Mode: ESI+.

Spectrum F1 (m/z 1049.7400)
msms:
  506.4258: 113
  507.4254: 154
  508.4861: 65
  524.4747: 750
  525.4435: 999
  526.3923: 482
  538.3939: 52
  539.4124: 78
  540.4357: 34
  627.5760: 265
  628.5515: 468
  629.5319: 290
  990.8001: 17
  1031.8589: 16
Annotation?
Ion formula C52H109N2O14P2+; adduct and structure open. The selected precursor is its M+2 isotope peak. RT 9.2 min.

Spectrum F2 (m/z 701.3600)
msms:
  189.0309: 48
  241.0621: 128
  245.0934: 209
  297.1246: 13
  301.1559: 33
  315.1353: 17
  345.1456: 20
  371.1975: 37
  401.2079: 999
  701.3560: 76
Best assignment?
Best ion formula, uncertain: C35H59O10P2+. Confidence 0.75. RT 8.6 min.
Assigned peaks: 189.0309 C7H10O4P+; 241.0621 C11H14O4P+; 245.0934 C11H18O4P+; 401.2079 C20H34O6P+; 701.3560 C35H59O10P2+ (precursor)

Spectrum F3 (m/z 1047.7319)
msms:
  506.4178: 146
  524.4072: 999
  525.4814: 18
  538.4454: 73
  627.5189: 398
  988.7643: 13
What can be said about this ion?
Ion formula C52H109N2O14P2+; adduct and structure open. A better scan would help confirm this. Much of the strong signal is not assigned to this ion. RT 9.1 min.

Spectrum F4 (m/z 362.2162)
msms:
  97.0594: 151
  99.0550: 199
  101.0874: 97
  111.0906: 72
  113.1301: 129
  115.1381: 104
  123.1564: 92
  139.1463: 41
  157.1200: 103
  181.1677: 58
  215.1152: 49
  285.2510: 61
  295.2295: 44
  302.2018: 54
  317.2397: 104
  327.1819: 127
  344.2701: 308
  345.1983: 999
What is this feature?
Ion formula C17H32NO7+; adduct and structure open. A better scan would help confirm this. RT 9.3 min.

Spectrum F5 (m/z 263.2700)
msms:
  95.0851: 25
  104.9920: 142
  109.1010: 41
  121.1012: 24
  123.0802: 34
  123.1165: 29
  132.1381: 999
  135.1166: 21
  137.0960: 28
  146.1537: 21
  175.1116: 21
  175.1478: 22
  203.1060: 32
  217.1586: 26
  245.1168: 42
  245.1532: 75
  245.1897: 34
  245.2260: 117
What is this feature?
Best ion formula, uncertain: C14H35N2O2+. Confidence 0.74. RT 10.0 min.
Assigned peaks: 109.1010 C8H13+; 132.1381 C7H18NO+

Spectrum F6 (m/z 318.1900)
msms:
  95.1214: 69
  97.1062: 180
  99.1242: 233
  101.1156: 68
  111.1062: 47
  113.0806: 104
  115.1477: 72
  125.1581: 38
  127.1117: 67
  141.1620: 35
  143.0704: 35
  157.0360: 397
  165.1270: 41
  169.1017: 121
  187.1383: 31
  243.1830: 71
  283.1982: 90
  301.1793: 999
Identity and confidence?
Ion formula C15H28NO6+; adduct and structure open. A better scan would help confirm this. Much of the strong signal is not assigned to this ion. RT 9.1 min.

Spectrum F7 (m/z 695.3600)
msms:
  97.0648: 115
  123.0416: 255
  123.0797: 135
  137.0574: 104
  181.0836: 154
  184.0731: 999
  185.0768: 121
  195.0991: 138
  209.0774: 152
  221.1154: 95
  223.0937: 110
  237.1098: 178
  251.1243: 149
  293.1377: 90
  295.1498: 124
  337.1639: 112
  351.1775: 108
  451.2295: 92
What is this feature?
By mass alone: 97.0648 C6H9O+. RT 9.7 min.

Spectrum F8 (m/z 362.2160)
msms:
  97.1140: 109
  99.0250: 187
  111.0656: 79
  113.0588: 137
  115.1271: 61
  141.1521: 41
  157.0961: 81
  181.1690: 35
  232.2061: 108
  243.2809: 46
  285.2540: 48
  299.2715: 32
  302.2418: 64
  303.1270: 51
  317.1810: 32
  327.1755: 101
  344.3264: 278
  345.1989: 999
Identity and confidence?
Ion formula C17H32NO7+; adduct and structure open. A better scan would help confirm this. RT 8.8 min.

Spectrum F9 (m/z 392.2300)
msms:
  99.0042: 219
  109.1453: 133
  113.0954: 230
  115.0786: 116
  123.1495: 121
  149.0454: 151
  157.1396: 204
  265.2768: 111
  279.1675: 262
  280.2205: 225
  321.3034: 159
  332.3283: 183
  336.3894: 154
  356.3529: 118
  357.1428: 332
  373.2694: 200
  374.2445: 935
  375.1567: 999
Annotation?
By mass alone: 149.0454 C6H5N4O+. RT 8.6 min.

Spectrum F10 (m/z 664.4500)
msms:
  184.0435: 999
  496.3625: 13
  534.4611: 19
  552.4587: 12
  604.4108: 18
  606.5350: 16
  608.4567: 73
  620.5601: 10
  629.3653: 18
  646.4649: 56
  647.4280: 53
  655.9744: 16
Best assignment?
Best ion formula, uncertain: C34H67NO9P+. A better scan would help confirm this. Confidence 0.68. RT 9.4 min.
Assigned peaks: 647.4280 C34H64O9P+ (loss of NH3)

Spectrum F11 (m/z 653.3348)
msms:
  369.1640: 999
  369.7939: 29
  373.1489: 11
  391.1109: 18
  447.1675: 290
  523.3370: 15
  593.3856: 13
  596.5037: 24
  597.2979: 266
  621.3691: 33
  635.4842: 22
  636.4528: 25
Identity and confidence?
Ranked ion formulas (unconfirmed): C43H45N2O4+ 0.26. RT 9.9 min.

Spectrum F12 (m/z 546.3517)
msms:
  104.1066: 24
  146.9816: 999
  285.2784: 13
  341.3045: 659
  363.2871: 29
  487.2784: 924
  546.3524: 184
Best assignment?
Probably LPC 18:0, C26H54NO7P, as [M+Na]+. Confidence 0.74. RT 8.8 min.
Assigned peaks: 146.9816 C2H5NaO4P+; 341.3045 C21H41O3+; 487.2784 C23H45NaO7P+ (loss of C3H9N); 546.3524 C26H54NNaO7P+ (precursor)

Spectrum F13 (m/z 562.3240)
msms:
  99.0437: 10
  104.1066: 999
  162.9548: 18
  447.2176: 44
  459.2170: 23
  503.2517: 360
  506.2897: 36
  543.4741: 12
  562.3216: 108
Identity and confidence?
A weak lead: LPC 18:0, C26H54NO7P, [M+K]+. Confidence 0.69. RT 9.2 min.
Assigned peaks: 104.1066 C5H14NO+; 503.2517 C23H45KO7P+ (loss of C3H9N); 562.3216 C26H54KNO7P+ (precursor)

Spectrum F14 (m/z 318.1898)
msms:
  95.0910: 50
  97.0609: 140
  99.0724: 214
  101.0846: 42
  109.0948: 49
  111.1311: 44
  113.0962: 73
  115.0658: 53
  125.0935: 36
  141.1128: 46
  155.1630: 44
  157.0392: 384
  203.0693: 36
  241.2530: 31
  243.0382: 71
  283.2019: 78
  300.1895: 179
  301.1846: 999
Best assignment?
Ion formula C15H28NO6+; adduct and structure open. A better scan would help confirm this. Much of the strong signal is not assigned to this ion. RT 10.0 min.

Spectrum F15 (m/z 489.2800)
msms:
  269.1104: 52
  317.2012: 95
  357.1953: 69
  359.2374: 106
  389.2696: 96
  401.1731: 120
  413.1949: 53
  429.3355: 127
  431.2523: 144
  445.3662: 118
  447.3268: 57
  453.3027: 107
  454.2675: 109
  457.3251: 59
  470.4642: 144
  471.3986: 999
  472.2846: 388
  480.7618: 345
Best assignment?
Best ion formula, uncertain: C26H42NaO7+. A better scan would help confirm this. RT 9.5 min.

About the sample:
Organism or sample type: Homo sapiens
Acquired on: LTQ Velos ETD
Material: blood plasma
Method: LC-MS/MS lipidomics, positive mode
Dataset: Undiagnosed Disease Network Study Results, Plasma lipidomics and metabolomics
